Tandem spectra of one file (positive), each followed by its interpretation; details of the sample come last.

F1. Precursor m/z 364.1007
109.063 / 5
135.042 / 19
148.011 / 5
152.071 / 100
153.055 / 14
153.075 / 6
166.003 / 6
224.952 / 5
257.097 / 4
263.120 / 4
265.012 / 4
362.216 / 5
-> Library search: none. Candidate ion formulas, none certain: C15H19NNaO8+, score 0.34. Eluted at 0.1 min.

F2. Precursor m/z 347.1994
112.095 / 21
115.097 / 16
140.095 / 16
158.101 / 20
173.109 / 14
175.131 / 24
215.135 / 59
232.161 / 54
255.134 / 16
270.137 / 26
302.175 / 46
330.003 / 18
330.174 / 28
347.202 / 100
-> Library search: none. Candidate ion formulas, none certain: C16H31N2O4S+, score 0.36. Mass differences fit NH3 to 330.174, CH3NO to 302.175. Eluted at 1.4 min.

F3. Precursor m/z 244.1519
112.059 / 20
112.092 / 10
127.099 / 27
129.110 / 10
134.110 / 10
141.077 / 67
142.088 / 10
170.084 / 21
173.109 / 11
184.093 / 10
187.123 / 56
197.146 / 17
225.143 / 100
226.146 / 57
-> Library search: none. No confident formula. Eluted at 1.8 min.

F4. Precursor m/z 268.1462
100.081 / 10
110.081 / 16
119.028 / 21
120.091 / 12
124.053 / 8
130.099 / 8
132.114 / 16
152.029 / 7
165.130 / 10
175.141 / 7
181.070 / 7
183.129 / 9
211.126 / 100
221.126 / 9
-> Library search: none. No confident formula. Low-mass fragments fit 132.114 C5H14N3O+. Eluted at 3.0 min.

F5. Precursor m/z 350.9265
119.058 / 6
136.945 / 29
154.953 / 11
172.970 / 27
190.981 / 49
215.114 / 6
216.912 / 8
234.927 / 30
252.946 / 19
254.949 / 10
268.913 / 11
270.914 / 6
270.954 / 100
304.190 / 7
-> Likely inorganic or metal-containing ion. Eluted at 4.9 min.

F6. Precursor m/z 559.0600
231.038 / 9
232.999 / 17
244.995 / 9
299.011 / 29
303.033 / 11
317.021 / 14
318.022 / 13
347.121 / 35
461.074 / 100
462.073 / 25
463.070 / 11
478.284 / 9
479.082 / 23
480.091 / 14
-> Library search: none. No confident formula. Eluted at 5.9 min.

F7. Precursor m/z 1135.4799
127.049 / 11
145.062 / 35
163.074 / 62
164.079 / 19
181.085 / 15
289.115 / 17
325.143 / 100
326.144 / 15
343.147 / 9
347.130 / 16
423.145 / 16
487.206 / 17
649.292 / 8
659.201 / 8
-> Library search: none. No confident formula. Eluted at 6.4 min.

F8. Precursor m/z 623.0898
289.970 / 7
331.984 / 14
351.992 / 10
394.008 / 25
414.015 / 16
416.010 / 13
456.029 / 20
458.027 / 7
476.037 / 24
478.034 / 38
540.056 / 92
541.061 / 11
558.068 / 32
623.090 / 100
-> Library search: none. Candidate ion formulas, none certain: C18H29N2O18P2+, score 0.08. Eluted at 7.3 min.

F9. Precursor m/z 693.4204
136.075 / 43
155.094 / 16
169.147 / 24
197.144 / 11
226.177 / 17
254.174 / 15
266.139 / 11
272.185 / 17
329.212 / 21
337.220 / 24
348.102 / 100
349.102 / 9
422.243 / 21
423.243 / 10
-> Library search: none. No confident formula. Eluted at 9.0 min.

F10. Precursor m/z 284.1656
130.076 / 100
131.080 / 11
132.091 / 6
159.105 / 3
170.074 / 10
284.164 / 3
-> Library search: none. Candidate ion formulas, none certain: C18H22NO2+, score 0.81. Top candidate: [M+H]+ of C18H21NO2. Eluted at 9.4 min.

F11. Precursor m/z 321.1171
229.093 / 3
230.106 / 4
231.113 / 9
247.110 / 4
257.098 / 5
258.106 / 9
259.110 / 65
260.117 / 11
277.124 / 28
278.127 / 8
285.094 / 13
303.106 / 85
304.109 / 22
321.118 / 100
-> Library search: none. No confident formula. Mass differences fit H2O to 303.106, 2 H2O to 285.094. Eluted at 9.7 min.

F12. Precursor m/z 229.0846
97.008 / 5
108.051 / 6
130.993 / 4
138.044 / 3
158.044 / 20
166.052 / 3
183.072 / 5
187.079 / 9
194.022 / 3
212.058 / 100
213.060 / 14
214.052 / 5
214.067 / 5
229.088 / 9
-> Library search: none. Candidate ion formulas, none certain: C9H13N2O5+, score 0.25. Mass differences fit NH3 to 212.058. Eluted at 9.7 min.

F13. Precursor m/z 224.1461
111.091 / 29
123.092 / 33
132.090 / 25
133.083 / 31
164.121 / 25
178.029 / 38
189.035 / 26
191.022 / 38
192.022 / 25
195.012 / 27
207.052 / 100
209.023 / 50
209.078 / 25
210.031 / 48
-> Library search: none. No confident formula. Mass differences fit C3H9NO2 to 133.083. Eluted at 9.9 min.

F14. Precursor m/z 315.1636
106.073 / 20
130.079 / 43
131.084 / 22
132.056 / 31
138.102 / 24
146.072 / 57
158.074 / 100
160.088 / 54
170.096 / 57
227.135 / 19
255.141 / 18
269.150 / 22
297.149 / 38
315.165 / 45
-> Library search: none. No confident formula. Mass differences fit C2H4O2 to 255.141. Eluted at 10.7 min.

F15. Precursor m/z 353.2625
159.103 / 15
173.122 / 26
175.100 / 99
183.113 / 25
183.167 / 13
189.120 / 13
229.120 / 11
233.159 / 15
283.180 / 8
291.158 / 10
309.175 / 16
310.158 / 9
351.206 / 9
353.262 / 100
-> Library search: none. No confident formula. Eluted at 11.4 min.

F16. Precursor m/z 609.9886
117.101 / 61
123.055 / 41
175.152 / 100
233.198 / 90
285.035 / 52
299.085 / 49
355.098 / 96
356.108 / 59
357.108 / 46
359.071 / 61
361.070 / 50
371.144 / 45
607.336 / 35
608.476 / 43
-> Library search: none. No confident formula. Low-mass fragments fit 117.101 C5H13N2O+. Eluted at 12.5 min.

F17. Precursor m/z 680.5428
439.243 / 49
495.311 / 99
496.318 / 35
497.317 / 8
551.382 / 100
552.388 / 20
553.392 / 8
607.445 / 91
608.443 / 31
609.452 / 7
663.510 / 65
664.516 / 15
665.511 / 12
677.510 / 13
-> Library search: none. Candidate ion formulas, none certain: C47H70NO2+, score 0.16. Mass differences fit NH3 to 663.510. Eluted at 12.7 min.

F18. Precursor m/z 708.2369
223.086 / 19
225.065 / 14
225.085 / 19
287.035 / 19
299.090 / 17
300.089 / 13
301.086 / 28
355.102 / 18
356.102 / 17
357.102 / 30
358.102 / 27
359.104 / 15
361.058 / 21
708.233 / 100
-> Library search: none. Candidate ion formulas, none certain: C29H42NO19+, score 0.10. Eluted at 12.9 min.

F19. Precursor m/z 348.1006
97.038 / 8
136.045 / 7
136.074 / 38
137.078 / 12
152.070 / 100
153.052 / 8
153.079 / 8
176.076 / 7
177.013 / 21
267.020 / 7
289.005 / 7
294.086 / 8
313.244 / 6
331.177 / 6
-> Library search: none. Candidate ion formulas, none certain: C16H18N3O4S+, score 0.48. Eluted at 16.9 min.

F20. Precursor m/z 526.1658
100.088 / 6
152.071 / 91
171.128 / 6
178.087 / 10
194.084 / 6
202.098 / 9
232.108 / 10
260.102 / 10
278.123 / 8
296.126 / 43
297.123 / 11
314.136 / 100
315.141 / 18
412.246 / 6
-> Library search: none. Candidate ion formulas, none certain: C22H28N3O12+, score 0.08. Eluted at 18.3 min.

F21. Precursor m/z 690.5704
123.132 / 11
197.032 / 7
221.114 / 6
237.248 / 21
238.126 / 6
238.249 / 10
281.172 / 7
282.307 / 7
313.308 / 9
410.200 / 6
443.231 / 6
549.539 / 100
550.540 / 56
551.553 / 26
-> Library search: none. Candidate ion formulas, none certain: C42H76NO6+, score 0.29. Eluted at 18.7 min.

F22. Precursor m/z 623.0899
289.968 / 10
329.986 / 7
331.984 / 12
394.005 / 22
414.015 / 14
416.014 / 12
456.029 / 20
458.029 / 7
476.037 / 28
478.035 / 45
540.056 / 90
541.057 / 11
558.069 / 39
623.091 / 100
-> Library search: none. Candidate ion formulas, none certain: C18H29N2O18P2+, score 0.20. Eluted at 19.3 min.

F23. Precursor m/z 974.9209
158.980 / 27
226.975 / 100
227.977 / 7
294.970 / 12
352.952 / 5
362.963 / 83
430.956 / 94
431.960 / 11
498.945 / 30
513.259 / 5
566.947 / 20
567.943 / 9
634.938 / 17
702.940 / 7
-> Tentative composition C62H120NO6+. This scan alone may not settle the call. Much of the strong signal is not assigned to this ion. Eluted at 20.3 min.

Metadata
Study organism: Colostethus panamansis
Instrument: maXis
Sample metadata: setting: ventral skin; medium: R2A broth; extract: ethyl acetate
Project: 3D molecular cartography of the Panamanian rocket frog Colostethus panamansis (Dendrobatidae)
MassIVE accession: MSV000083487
